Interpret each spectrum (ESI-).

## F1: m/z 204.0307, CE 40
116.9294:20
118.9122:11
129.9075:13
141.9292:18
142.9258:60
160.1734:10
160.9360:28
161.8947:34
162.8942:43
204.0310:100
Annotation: Reads as inorganic or metal-containing ion. Estimated probability 0.80. RT = 3.2 min

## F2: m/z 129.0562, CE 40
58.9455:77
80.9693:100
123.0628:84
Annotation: The ion is C6H9O3-. Much of the strong signal is not assigned to this ion. RT = 3.2 min

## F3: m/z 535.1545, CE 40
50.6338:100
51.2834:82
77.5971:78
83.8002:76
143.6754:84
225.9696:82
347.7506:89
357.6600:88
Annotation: The ion is C20H23N8O10-. A better scan would help confirm this. Much of the strong signal is not assigned to this ion. RT = 3.2 min

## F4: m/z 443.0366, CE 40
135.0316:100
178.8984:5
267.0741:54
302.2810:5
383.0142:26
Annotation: Mass differences fit C2H4O2 to 383.0142. Ranked ion formulas (unconfirmed): C17H17Cl2N4O4S- 0.16. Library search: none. RT = 3.2 min

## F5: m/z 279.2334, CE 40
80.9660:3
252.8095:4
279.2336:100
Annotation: Ion formula probably C18H31O2-. Another ion of the same compound would help confirm this. RT = 3.3 min

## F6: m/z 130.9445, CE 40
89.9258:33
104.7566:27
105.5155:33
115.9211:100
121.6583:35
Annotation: Reads as inorganic or metal-containing ion. A better scan would help confirm this. Estimated probability 0.78. RT = 3.3 min

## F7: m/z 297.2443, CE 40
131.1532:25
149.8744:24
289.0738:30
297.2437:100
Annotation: The ion is C18H33O3-. RT = 3.3 min

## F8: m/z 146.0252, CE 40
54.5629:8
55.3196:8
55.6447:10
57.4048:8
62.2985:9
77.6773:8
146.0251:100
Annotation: Ion formula probably C8H4NO2-. A better scan would help confirm this. RT = 3.3 min

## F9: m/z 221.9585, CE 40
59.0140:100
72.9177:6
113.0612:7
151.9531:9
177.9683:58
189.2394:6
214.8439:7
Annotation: Mass differences fit CO2 to 177.9683. Formula: undetermined. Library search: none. RT = 3.3 min

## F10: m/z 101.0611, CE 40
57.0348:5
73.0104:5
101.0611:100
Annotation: The ion is C5H9O2-. A better scan would help confirm this. The spectrum may be mixed. RT = 3.3 min

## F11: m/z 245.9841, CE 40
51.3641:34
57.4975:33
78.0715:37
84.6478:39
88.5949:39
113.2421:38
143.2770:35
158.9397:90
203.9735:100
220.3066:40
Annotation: Reads as inorganic or metal-containing ion. A better scan would help confirm this. Estimated probability 0.78. RT = 3.3 min

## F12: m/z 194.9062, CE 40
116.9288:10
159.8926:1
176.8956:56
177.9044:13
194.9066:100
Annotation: Reads as inorganic or metal-containing ion. Estimated probability 0.80. RT = 3.3 min

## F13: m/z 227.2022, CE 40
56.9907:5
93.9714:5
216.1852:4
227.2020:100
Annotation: Ion formula probably C14H27O2-. RT = 3.3 min

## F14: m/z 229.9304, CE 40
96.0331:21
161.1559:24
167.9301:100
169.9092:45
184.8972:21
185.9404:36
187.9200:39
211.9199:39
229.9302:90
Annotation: Reads as inorganic or metal-containing ion. Estimated probability 0.80. RT = 3.3 min

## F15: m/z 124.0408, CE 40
66.0351:49 [C4H4N- loss of C2H2O2]
94.0301:100 [C5H4NO- loss of CH2O]
96.9509:20
124.0406:58 [C6H6NO2- (precursor)]
Annotation: Likely formula C6H7NO2 ([M-H]-, ion C6H6NO2-). Estimated probability 0.89. RT = 3.3 min.
Ranked candidates for C6H7NO2 [M-H]-: 5-(hydroxymethyl)-1H-pyrrole-2-carbaldehyde, O=Cc1ccc(CO)[nH]1 0.14; 2-hydroxy-1-(1H-pyrrol-2-yl)ethanone, O=C(CO)c1ccc[nH]1 (in silico) 0.06; 6-(hydroxymethyl)pyridin-3-ol, OCc1ccc(O)cn1 0.06; other 0.74

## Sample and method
Source: Mus musculus
MS platform: Thermo Q Exactive HF hybrid Orbitrap
Material: anterior cingulate cortex
Genotype: wild type
Strain: FVB129 (wild-type control for FMR1)
Sample: treatment: WT; sample source: Anterior Cingulate Cortex; chromatography: Reversed phase; Thermo Hypersil GOLD aQ (100 x 2.1mm,1.9um)
Data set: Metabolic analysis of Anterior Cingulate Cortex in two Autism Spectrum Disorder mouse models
